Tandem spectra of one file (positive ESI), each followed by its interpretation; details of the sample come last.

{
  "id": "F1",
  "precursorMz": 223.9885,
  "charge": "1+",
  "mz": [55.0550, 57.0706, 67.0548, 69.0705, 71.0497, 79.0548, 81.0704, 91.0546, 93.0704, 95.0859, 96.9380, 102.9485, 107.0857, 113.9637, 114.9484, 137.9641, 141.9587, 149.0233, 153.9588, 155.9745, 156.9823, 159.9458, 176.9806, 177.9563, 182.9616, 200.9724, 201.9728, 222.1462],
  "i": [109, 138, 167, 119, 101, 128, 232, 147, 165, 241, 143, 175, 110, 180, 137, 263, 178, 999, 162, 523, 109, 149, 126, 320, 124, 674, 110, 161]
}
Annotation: Likely iron adduct ion: FeC8H7N3Na+. A better scan would help confirm this. RT 2.6 min.

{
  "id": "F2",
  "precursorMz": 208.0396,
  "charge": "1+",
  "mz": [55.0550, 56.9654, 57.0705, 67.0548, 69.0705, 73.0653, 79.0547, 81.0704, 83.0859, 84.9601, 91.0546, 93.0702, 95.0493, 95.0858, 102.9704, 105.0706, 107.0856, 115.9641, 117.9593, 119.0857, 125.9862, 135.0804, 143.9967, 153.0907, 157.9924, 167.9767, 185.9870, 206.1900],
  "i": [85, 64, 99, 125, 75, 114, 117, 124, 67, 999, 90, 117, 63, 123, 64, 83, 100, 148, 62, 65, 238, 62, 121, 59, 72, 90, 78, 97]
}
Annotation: Small ions: 73.0653 C4H9O+, 69.0705 C5H9+, 67.0548 C5H7+, 57.0705 C4H9+, 55.0550 C4H7+. RT 2.5 min.

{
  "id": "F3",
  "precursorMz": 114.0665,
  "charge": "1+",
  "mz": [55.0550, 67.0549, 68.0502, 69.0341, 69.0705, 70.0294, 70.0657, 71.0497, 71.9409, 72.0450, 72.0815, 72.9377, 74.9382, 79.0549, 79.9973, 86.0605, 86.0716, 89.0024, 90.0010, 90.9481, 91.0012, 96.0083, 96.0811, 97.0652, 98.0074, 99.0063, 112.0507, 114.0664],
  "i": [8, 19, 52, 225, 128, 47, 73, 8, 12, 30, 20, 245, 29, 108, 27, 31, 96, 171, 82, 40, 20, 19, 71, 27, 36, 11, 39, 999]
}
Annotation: C4H8N3O+; most likely C4H7N3O as [M+H]+. No structure assigned. RT 2.6 min.

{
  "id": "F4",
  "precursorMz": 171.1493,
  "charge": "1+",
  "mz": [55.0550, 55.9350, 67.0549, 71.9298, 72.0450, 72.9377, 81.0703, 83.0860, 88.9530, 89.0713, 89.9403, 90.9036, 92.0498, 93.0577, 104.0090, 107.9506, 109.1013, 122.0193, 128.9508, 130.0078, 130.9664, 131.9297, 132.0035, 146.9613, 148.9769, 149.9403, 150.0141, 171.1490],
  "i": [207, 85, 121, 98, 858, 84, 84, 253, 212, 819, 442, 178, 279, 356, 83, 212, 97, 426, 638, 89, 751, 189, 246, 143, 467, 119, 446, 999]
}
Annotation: The ion is C9H19N2O+. A better scan would help confirm this. RT 2.5 min.

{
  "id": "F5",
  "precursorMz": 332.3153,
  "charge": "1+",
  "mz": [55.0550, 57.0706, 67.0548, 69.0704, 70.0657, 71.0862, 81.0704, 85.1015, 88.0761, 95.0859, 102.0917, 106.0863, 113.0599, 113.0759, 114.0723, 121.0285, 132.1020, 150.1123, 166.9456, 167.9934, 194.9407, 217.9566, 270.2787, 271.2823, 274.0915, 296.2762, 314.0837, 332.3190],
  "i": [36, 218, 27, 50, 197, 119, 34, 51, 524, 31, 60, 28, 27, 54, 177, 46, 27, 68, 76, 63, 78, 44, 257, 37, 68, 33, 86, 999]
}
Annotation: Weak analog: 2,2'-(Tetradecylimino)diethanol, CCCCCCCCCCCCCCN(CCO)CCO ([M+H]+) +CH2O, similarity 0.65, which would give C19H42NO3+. Formula candidates: C19H42NO3+ (score 0.50, explains 61%). Small ions: 150.1123 C6H16NO3+, 106.0863 C4H12NO2+, 102.0917 C5H12NO+, 95.0859 C7H11+, 88.0761 C4H10NO+, 85.1015 C6H13+, 81.0704 C6H9+, 71.0862 C5H11+, 70.0657 C4H8N+, 69.0704 C5H9+, 67.0548 C5H7+, 57.0706 C4H9+, 55.0550 C4H7+. Often a marker: 70.0657 (proline immonium); isomers are possible. RT 2.7 min.

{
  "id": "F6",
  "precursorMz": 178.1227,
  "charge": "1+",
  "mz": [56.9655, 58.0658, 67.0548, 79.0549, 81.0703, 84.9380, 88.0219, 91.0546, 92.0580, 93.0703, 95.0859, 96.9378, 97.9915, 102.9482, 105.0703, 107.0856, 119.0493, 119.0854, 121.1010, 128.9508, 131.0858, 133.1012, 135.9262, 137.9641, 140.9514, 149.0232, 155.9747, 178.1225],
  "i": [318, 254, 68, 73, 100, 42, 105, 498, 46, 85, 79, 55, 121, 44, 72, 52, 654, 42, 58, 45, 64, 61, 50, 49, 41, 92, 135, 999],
  "label": ["", "C3H8N+", "C5H7+", "C6H7+ (loss of C5H9NO)", "C6H9+ (loss of C5H7NO)", "", "", "C7H7+ (loss of C4H9NO)", "", "C7H9+ (loss of C4H7NO)", "C7H11+ (loss of C4H5NO)", "", "", "", "C8H9+ (loss of C3H7NO)", "C8H11+ (loss of C3H5NO)", "C8H7O+ (loss of C3H9N)", "C9H11+ (loss of C2H5NO)", "C9H13+ (loss of C2H3NO)", "", "C10H11+ (loss of CH5NO)", "C10H13+ (loss of CH3NO)", "", "", "", "", "", "C11H16NO+ precursor"]
}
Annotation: C11H16NO+; most likely C11H15NO as [M+H]+. No structure assigned. RT 2.7 min.

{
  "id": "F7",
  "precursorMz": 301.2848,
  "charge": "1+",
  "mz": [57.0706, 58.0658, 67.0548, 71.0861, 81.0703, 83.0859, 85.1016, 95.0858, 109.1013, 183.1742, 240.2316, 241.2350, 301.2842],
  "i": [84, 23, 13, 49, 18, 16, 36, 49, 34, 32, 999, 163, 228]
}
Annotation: The ion is C17H37N2O2+. RT 2.6 min.

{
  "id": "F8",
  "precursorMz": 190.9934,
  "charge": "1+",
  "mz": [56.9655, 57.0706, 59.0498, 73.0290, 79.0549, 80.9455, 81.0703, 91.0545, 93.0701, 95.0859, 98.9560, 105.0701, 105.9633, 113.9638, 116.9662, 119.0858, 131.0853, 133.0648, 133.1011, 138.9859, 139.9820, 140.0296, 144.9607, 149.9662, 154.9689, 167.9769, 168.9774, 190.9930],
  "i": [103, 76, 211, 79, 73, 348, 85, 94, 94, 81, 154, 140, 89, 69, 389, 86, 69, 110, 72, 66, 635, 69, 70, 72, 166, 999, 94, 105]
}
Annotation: Reads as inorganic or metal-containing ion. A better scan would help confirm this. RT 2.5 min.

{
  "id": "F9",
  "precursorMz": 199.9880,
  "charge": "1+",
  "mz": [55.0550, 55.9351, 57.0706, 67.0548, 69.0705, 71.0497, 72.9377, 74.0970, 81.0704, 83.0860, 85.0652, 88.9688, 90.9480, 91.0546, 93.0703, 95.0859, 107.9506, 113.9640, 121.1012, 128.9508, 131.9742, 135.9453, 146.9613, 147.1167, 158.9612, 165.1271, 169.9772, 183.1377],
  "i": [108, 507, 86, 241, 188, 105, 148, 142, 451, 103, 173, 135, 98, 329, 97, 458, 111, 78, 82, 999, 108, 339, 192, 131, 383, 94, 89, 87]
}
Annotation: Likely iron adduct ion: FeC5H8N2O3+. RT 2.5 min.

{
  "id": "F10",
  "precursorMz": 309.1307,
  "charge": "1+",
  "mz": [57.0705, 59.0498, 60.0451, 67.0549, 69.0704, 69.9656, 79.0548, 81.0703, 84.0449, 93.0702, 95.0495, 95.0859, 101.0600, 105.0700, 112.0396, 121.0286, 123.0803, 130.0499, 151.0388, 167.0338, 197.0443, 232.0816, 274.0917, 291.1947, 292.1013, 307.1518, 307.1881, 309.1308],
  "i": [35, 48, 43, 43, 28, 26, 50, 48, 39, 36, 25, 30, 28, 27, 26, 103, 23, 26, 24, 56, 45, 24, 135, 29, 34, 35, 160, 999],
  "label": ["C4H9+", "C3H7O+", "", "C5H7+", "C5H9+", "", "C6H7+", "C6H9+", "", "C7H9+", "C6H7O+", "C7H11+", "C5H9O2+", "C8H9+", "", "C7H5O2+", "C8H11O+", "", "C8H7O3+", "C8H7O4+", "C9H9O5+", "", "", "", "", "", "", "C14H22NaO6+ precursor"]
}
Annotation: Tentative composition C14H22NaO6+. The call may need more than this one scan. RT 2.6 min.

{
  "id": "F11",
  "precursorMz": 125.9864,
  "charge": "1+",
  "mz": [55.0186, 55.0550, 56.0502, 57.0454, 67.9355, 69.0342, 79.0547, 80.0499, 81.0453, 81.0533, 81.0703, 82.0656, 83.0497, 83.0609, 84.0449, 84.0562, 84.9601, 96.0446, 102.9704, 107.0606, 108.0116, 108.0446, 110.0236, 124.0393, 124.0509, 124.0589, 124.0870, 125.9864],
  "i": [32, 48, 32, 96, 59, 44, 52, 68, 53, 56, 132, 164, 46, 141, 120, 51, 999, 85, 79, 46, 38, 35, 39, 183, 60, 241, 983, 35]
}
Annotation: Unassigned. RT 2.6 min.

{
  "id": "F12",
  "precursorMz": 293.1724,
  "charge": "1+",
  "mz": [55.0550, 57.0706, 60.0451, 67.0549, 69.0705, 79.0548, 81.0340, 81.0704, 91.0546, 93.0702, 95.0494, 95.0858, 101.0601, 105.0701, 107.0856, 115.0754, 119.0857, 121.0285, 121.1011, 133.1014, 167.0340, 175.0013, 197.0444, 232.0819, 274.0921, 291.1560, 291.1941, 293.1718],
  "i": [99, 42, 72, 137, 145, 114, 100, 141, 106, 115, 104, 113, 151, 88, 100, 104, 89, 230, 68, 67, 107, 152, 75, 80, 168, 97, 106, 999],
  "label": ["C4H7+", "C4H9+", "", "C5H7+", "C5H9+", "C6H7+", "C5H5O+", "C6H9+", "C7H7+", "C7H9+", "C6H7O+", "C7H11+", "C5H9O2+", "C8H9+", "C8H11+", "C6H11O2+", "C9H11+", "C7H5O2+", "C9H13+", "C10H13+", "", "", "", "", "", "", "", "C15H26NaO4+ precursor"]
}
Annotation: Tentative composition C15H26NaO4+. The call may need more than this one scan. RT 2.6 min.

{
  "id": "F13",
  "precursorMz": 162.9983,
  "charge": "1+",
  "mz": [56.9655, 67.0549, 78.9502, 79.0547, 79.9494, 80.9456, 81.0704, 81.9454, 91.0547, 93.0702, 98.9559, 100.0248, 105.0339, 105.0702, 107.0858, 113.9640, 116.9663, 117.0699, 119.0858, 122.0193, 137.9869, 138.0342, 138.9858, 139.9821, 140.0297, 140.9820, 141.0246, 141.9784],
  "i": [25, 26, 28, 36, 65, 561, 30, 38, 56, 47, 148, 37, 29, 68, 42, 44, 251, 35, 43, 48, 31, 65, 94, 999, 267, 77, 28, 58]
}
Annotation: Reads as inorganic or metal-containing ion. A better scan would help confirm this. RT 2.5 min.

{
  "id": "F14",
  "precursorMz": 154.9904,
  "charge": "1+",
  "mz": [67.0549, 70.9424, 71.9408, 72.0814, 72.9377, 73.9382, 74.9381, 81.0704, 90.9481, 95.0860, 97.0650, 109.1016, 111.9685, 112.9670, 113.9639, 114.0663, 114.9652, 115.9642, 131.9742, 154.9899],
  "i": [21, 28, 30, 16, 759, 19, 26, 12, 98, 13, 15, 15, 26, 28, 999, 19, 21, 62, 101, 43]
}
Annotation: Reads as inorganic or metal-containing ion. RT 2.5 min.

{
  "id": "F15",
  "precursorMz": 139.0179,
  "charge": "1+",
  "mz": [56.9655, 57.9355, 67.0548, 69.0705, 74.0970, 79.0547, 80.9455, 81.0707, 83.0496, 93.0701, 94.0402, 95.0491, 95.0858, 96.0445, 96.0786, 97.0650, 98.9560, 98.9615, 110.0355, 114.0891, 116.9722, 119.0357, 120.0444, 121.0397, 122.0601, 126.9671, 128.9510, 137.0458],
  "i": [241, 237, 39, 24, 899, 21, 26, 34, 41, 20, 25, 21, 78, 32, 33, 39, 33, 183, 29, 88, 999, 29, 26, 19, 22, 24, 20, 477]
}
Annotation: Reads as inorganic or metal-containing ion. A better scan would help confirm this. RT 2.6 min.

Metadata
Organism: Mus musculus
Instrument: Q Exactive
Preparation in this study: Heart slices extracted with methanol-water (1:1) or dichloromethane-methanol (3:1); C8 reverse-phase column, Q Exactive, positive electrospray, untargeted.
Method: C8 column, positive mode, Q Exactive
Extract: methanol-water (1:1)
Material: heart slices
Latitude and longitude as deposited: 35.19 N, 97.44 W
Data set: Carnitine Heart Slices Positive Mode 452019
